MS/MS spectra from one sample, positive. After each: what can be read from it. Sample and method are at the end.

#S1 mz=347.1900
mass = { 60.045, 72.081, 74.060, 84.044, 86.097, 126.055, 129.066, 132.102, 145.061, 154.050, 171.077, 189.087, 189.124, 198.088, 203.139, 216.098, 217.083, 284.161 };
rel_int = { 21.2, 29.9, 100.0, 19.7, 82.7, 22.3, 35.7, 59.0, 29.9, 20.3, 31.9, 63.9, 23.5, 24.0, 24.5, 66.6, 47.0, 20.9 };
annotation = ["C2H6NO+", "C4H10N+", "C3H8NO+", "C4H6NO+", "C5H12N+", "C6H8NO2+", "C5H9N2O2+", "C6H14NO2+", "C5H9N2O3+", "C7H8NO3+", "C7H11N2O3+", "C7H13N2O4+", "C8H17N2O3+", "C8H12N3O3+", "C9H19N2O3+", "C8H14N3O4+", "C8H13N2O5+", "C13H22N3O4+"]
-> C14H27N4O6+; most likely C14H26N4O6 as [M+H]+. No structure assigned. Retention time: 0.9 min.

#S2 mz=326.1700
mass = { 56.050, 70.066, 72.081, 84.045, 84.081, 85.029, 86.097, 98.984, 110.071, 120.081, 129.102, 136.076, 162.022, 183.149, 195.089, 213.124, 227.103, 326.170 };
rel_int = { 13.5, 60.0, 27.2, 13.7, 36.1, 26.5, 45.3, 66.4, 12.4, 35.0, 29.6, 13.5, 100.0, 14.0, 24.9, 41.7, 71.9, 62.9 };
annotation = ["C3H6N+", "C4H8N+", "C4H10N+", "C4H6NO+", "C5H10N+", "C4H5O2+", "C5H12N+", "", "C5H8N3+", "C8H10N+", "C6H13N2O+", "C8H10NO+", "", "C10H19N2O+", "", "C10H17N2O3+", "C10H15N2O4+", "C13H25N3NaO5+ (precursor)"]
-> Ion formula probably C13H25N3NaO5+. This scan alone may not settle the call. Retention time: 0.7 min.

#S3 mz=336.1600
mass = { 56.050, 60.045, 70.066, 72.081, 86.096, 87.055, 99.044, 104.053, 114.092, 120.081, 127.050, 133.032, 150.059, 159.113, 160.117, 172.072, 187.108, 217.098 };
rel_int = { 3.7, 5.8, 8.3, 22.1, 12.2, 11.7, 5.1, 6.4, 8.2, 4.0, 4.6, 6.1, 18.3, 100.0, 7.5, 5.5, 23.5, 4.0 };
annotation = ["", "C2H6NO+", "C4H8N+", "C4H10N+", "C5H12N+", "C3H7N2O+", "C5H7O2+", "C4H10NS+", "C6H12NO+", "", "C5H7N2O2+", "C5H9O2S+", "C5H12NO2S+", "C7H15N2O2+", "", "C6H10N3O3+", "C8H15N2O3+", ""]
-> Tentatively Ser-Val-Met, CSCCC(NC(=O)C(NC(=O)C(N)CO)C(C)C)C(=O)O or a related isomer (C13H25N3O5S, [M+H]+). Likely class: Carboxylic acids and derivatives. Retention time: 0.9 min.
Ranked candidates for C13H25N3O5S [M+H]+: Ser-Val-Met, CSCCC(NC(=O)C(NC(=O)C(N)CO)C(C)C)C(=O)O: 0.63; none of these: 0.37

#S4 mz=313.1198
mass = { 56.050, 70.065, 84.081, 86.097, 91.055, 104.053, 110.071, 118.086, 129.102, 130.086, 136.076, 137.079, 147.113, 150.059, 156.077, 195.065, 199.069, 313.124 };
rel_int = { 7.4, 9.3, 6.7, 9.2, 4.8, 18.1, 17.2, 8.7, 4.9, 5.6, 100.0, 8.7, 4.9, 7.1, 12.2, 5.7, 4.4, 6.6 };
annotation = ["C3H6N+", "C4H8N+", "C5H10N+", "C5H12N+", "C7H7+", "C4H10NS+", "", "C5H12NO2+", "C6H13N2O+", "C6H12NO2+", "C8H10NO+", "", "C6H15N2O2+", "C5H12NO2S+", "", "C10H11O4+", "", "C14H21N2O4S+ (precursor)"]
-> Tentatively Tyr-Met, CSCCC(NC(=O)C(N)Cc1ccc(O)cc1)C(=O)O or a related isomer (C14H20N2O4S, [M+H]+). Likely class: Carboxylic acids and derivatives. Retention time: 0.9 min.
Ranked candidates for C14H20N2O4S [M+H]+: Tyr-Met, CSCCC(NC(=O)C(N)Cc1ccc(O)cc1)C(=O)O: 0.62; Methionyl-tyrosine, CSCCC(N)C(=O)NC(Cc1ccc(O)cc1)C(=O)O: 0.05; none of these: 0.33

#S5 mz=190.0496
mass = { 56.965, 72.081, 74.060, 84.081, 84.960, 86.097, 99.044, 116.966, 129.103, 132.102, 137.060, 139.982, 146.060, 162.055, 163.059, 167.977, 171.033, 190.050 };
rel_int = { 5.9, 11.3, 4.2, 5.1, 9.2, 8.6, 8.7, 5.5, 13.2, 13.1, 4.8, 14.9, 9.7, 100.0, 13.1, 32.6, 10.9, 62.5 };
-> Likely Kynurenic acid, O=C(O)c1cc(=O)c2ccccc2[nH]1 (C10H7NO3, [M+H]+). Retention time: 0.8 min.

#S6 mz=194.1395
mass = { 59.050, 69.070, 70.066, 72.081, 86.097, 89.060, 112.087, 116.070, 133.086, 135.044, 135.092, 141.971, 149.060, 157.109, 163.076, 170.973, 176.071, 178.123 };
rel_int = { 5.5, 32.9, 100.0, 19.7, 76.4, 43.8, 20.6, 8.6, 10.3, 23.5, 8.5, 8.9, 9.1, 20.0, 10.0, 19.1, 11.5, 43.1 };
annotation = ["", "C5H9+", "C4H8N+", "C4H10N+", "C5H12N+", "", "C5H10N3+", "", "", "", "C8H11N2+", "", "", "", "", "", "", ""]
-> C9H16N5+; most likely C9H15N5 as [M+H]+. No structure assigned. This scan alone may not settle the call. Retention time: 0.8 min.

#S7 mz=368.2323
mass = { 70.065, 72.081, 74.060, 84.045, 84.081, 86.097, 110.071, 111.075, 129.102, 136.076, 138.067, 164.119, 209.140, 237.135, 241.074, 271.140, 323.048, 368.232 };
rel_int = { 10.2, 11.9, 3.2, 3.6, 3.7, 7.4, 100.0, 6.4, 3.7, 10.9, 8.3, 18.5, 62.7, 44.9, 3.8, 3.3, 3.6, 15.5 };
annotation = ["C4H8N+", "C4H10N+", "", "", "", "C5H12N+", "C5H8N3+", "", "", "C8H10NO+", "C6H8N3O+", "C9H14N3+", "C10H17N4O+", "C11H17N4O2+", "", "", "", "C17H30N5O4+ (precursor)"]
-> C17H30N5O4+; most likely C17H29N5O4 as [M+H]+. No structure assigned. Retention time: 0.9 min.
Ranked candidates for C17H29N5O4 [M+H]+: CCC(C)C(NC(=O)C(NC(=O)C(N)Cc1cnc[nH]1)C(C)C)C(=O)O: 0.17; CC(C)CC(NC(=O)C(NC(=O)C(N)Cc1cnc[nH]1)C(C)C)C(=O)O: 0.06; none of these: 0.77

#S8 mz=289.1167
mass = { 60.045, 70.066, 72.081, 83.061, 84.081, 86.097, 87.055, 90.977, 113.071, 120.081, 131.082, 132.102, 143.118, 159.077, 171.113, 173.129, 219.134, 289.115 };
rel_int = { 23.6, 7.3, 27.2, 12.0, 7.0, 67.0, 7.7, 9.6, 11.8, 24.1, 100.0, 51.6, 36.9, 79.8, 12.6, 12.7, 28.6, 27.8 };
annotation = ["C2H6NO+", "C4H8N+", "C4H10N+", "C4H7N2+", "C5H10N+", "C5H12N+", "C3H7N2O+", "", "C5H9N2O+", "C8H10N+", "C5H11N2O2+", "C6H14NO2+", "C7H15N2O+", "C6H11N2O3+", "C8H15N2O2+", "", "", "C13H18N2NaO4+ (precursor)"]
-> Tentatively H-Thr-Phe-OH, CC(O)C(N)C(=O)NC(Cc1ccccc1)C(=O)O or a related isomer (C13H18N2O4, [M+Na]+). This ion alone may not settle the call. Retention time: 0.9 min.

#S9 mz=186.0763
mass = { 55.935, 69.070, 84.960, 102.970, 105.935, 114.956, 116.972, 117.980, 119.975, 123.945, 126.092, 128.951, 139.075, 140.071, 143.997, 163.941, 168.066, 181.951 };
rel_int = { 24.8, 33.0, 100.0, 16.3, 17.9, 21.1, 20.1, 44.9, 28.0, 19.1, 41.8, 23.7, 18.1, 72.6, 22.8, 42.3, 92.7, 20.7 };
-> C8H12NO4+; most likely C8H11NO4 as [M+H]+. No structure assigned. Much of the strong signal is not assigned to this ion. Retention time: 0.8 min.

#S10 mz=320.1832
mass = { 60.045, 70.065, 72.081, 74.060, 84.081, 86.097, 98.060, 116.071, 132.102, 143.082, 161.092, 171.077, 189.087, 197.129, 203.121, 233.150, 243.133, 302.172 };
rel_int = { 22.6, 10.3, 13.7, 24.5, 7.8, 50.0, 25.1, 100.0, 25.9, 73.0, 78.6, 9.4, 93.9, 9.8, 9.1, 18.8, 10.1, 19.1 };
annotation = ["C2H6NO+", "C4H8N+", "C4H10N+", "C3H8NO+", "C5H10N+", "C5H12N+", "C5H8NO+", "C5H10NO2+", "C6H14NO2+", "C6H11N2O2+", "C6H13N2O3+", "C7H11N2O3+", "C7H13N2O4+", "C10H17N2O2+", "", "C10H21N2O4+", "C11H19N2O4+", "C13H24N3O5+"]
-> C13H26N3O6+; most likely C13H25N3O6 as [M+H]+. No structure assigned. This scan alone may not settle the call. Retention time: 0.8 min.
Ranked candidates for C13H25N3O6 [M+H]+: Ser-Thr-Ile, CCC(C)C(NC(=O)C(NC(=O)C(N)CO)C(C)O)C(=O)O: 0.08; Ser-Thr-Leu, CC(C)CC(NC(=O)C(NC(=O)C(N)CO)C(C)O)C(=O)O: 0.07; none of these: 0.85

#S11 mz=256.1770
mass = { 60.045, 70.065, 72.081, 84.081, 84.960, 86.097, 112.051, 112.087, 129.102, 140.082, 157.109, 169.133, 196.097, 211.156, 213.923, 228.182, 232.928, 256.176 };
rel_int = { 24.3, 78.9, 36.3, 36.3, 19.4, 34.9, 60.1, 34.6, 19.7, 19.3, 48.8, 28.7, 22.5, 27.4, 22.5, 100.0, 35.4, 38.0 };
annotation = ["C2H6NO+", "C4H8N+", "C4H10N+", "C5H10N+", "", "C5H12N+", "C4H6N3O+", "C5H10N3+", "C6H13N2O+", "C6H10N3O+", "C6H13N4O+", "C9H17N2O+", "C8H12N4O2+•", "C10H19N4O+", "", "C10H22N5O+", "", "C11H22N5O2+ (precursor)"]
-> Ion formula probably C11H22N5O2+. The call may need more than this one scan. Retention time: 0.8 min.
Ranked candidates for C11H21N5O2 [M+H]+: NC(N)=NCCCCNC(=O)C1CCCN1C=O: 0.21; none of these: 0.79

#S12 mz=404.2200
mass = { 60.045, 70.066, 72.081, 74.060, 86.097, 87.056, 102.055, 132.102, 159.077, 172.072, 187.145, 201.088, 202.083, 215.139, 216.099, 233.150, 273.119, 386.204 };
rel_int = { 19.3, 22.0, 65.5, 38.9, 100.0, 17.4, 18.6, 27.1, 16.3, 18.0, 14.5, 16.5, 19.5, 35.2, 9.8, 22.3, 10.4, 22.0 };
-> Fragments with one fitting formula: 102.055 C4H8NO2+, 87.056 C3H7N2O+, 86.097 C5H12N+, 74.060 C3H8NO+, 72.081 C4H10N+, 70.066 C4H8N+, 60.045 C2H6NO+. Possible markers: 86.097 (leucine or isoleucine immonium), 70.066 (proline immonium). Retention time: 0.9 min.

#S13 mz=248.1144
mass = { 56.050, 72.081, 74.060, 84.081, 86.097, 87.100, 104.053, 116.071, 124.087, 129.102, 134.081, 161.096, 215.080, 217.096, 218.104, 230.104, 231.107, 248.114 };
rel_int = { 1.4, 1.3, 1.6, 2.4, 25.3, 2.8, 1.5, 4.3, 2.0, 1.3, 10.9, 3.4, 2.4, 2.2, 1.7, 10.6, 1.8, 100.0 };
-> C11H14N5O2+; most likely C11H13N5O2 as [M+H]+. No structure assigned. Retention time: 0.9 min.

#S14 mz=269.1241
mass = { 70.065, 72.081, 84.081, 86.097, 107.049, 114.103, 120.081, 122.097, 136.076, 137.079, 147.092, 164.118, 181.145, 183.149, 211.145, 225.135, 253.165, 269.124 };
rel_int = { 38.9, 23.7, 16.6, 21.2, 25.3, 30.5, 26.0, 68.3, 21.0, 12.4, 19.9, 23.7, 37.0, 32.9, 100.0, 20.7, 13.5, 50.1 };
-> Mass differences fit CO2 to 225.135. Fragments with one fitting formula: 86.097 C5H12N+, 84.081 C5H10N+, 72.081 C4H10N+, 70.065 C4H8N+. Possible markers: 86.097 (leucine or isoleucine immonium), 84.081 (lysine or pipecolate immonium), 70.065 (proline immonium). Retention time: 0.9 min.

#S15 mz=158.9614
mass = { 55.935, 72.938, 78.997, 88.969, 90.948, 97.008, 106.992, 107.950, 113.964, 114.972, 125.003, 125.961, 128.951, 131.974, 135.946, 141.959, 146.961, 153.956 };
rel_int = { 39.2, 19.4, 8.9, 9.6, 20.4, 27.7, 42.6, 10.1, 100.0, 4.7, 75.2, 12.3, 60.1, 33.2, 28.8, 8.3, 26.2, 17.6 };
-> Likely inorganic or metal-containing ion. Retention time: 0.9 min.

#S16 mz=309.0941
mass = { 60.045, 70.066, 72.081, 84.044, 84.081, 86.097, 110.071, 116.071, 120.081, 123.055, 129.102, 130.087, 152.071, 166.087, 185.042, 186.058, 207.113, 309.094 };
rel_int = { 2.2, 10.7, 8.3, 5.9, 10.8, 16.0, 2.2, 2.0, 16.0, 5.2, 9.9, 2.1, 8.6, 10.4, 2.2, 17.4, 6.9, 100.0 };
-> Fragments with one fitting formula: 120.081 C8H10N+, 116.071 C5H10NO2+, 86.097 C5H12N+, 84.081 C5H10N+, 84.044 C4H6NO+, 72.081 C4H10N+, 70.066 C4H8N+, 60.045 C2H6NO+. Possible markers: 120.081 (phenylalanine immonium), 86.097 (leucine or isoleucine immonium), 84.081 (lysine or pipecolate immonium). Retention time: 0.9 min.

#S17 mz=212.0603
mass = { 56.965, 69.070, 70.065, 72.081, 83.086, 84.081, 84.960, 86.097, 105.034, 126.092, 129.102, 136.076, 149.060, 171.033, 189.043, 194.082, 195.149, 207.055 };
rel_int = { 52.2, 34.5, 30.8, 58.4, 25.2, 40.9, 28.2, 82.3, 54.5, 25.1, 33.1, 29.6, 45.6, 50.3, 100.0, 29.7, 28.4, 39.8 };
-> Fragments with one fitting formula: 86.097 C5H12N+, 84.081 C5H10N+, 83.086 C6H11+, 72.081 C4H10N+, 70.065 C4H8N+, 69.070 C5H9+. Possible markers: 86.097 (leucine or isoleucine immonium), 84.081 (lysine or pipecolate immonium), 70.065 (proline immonium). Retention time: 0.9 min.

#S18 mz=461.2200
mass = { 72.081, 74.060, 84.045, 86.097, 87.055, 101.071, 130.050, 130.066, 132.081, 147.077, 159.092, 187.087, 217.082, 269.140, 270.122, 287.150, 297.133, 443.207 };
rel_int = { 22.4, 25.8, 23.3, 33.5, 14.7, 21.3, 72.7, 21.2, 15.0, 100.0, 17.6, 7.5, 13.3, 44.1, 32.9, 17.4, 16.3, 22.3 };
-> Fragments with one fitting formula: 132.081 C9H10N+, 130.066 C9H8N+, 130.050 C5H8NO3+, 101.071 C4H9N2O+, 87.055 C3H7N2O+, 86.097 C5H12N+, 84.045 C4H6NO+, 74.060 C3H8NO+, 72.081 C4H10N+. Possible markers: 130.066 (indole methylene), 86.097 (leucine or isoleucine immonium), 84.045 (glutamate or glutamine fragment). Retention time: 0.9 min.

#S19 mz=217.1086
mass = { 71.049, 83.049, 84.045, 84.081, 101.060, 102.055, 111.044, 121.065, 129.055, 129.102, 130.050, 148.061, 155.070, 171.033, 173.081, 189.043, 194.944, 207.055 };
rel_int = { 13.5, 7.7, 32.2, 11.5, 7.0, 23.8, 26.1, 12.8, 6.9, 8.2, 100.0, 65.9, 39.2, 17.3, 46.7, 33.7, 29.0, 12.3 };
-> Fragments with one fitting formula: 84.081 C5H10N+, 84.045 C4H6NO+. Possible markers: 84.045 (glutamate or glutamine fragment). Retention time: 0.8 min.

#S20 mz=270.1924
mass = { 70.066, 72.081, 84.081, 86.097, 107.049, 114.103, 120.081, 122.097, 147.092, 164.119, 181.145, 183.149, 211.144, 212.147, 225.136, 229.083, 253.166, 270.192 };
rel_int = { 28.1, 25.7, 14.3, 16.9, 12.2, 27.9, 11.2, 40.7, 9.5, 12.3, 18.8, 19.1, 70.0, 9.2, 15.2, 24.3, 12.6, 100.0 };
annotation = ["C4H8N+", "C4H10N+", "C5H10N+", "C5H12N+", "C7H7O+", "C5H12N3+", "C8H10N+", "C8H12N+", "C9H11N2+", "C9H14N3+", "C9H17N4+", "C10H19N2O+", "C11H19N2O2+", "", "C10H17N4O2+", "", "C12H21N4O2+", "C12H24N5O2+ (precursor)"]
-> Ion formula probably C12H24N5O2+. Retention time: 0.9 min.
Ranked candidates for C12H23N5O2 [M+H]+: cyclo(L-Leu-Arg), CC(C)CC1NC(=O)C(CCCNC(=N)N)NC1=O: 0.10; none of these: 0.90

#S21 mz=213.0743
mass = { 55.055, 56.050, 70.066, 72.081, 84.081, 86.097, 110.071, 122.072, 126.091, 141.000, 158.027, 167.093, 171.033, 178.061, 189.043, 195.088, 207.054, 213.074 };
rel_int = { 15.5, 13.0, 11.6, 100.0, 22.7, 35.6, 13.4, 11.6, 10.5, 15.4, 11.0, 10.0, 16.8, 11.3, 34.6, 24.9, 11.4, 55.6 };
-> Fragments with one fitting formula: 70.066 C4H8N+, 56.050 C3H6N+, 55.055 C4H7+. Retention time: 0.8 min.

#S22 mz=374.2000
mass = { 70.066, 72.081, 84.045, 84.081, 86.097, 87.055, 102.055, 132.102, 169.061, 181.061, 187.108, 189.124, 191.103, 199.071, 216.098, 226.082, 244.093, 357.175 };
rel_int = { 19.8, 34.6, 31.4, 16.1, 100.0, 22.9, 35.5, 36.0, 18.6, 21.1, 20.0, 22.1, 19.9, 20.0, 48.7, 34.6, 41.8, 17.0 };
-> Mass differences fit NH3 to 357.175. Fragments with one fitting formula: 102.055 C4H8NO2+, 87.055 C3H7N2O+, 86.097 C5H12N+, 84.081 C5H10N+, 84.045 C4H6NO+, 72.081 C4H10N+, 70.066 C4H8N+. Possible markers: 86.097 (leucine or isoleucine immonium), 84.081 (lysine or pipecolate immonium), 84.045 (glutamate or glutamine fragment). Retention time: 0.9 min.

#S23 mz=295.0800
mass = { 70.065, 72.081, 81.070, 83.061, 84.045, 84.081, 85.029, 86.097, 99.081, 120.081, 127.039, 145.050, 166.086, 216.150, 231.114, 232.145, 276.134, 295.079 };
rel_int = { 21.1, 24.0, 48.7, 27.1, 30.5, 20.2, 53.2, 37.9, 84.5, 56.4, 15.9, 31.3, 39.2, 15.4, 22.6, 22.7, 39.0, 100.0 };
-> Fragments with one fitting formula: 120.081 C8H10N+, 86.097 C5H12N+, 85.029 C4H5O2+, 84.081 C5H10N+, 84.045 C4H6NO+, 83.061 C4H7N2+, 81.070 C6H9+, 72.081 C4H10N+, 70.065 C4H8N+. Possible markers: 120.081 (phenylalanine immonium), 86.097 (leucine or isoleucine immonium), 84.081 (lysine or pipecolate immonium). Retention time: 0.9 min.

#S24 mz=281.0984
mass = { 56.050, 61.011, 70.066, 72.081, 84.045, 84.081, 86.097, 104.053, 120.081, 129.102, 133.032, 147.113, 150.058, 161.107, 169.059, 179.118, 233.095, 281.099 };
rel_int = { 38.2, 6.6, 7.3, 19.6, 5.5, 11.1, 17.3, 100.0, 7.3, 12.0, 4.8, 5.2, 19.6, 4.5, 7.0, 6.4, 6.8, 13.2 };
annotation = ["C3H6N+", "C2H5S+", "C4H8N+", "C4H10N+", "C4H6NO+", "C5H10N+", "C5H12N+", "C4H10NS+", "C8H10N+", "C6H13N2O+", "C5H9O2S+", "C6H15N2O2+", "C5H12NO2S+", "C10H13N2+", "", "C10H15N2O+", "C9H17N2O3S+", "C10H21N2O3S2+ (precursor)"]
-> [M+H]+ of C10H20N2O3S2; probably H-met-met-oh, CSCCC(N)C(=O)NC(CCSC)C(=O)O or a near isomer. Likely class: Carboxylic acids and derivatives. Retention time: 0.8 min.
Ranked candidates for C10H20N2O3S2 [M+H]+: H-met-met-oh, CSCCC(N)C(=O)NC(CCSC)C(=O)O: 0.74; none of these: 0.26

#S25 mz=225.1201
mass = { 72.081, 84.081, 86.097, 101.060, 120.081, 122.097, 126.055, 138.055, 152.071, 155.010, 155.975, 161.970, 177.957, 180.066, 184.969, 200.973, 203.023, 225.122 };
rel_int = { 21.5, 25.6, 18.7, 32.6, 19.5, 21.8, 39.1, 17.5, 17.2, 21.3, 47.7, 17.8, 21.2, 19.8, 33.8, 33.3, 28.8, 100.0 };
annotation = ["C4H10N+", "C5H10N+", "C5H12N+", "C5H9O2+", "C8H10N+", "C8H12N+", "C6H8NO2+", "C7H8NO2+", "C8H10NO2+", "", "", "", "", "", "", "", "", "C9H18N2NaO3+ (precursor)"]
-> C9H18N2NaO3+; most likely C9H18N2O3 as [M+Na]+. No structure assigned. This ion alone may not settle the call. Retention time: 0.8 min.

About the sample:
Organism or sample type: Rattus norvegicus
Instrument: Q Exactive
Material: feces
Title: ONR RatStudy
